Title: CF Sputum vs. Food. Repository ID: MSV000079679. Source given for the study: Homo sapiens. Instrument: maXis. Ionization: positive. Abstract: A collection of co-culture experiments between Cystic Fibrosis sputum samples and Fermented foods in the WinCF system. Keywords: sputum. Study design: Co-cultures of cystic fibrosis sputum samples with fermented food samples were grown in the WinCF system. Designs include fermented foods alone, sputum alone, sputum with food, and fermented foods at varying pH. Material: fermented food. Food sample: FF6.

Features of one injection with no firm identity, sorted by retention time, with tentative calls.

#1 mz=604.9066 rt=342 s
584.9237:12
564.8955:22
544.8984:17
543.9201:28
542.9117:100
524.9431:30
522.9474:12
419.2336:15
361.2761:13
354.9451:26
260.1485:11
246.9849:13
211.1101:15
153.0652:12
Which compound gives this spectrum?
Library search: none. No formula scored well. Losses from the precursor: HPO3 to 524.9431.

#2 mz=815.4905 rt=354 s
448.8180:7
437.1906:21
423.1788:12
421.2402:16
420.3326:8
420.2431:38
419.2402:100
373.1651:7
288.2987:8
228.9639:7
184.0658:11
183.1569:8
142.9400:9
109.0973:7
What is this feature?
Best ion formula, uncertain: C44H72NaO12+.

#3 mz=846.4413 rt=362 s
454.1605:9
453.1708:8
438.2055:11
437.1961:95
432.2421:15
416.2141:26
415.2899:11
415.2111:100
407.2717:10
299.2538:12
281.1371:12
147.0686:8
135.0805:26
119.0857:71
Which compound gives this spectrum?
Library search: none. No formula scored well. Small ions: 119.0857 C9H11+.
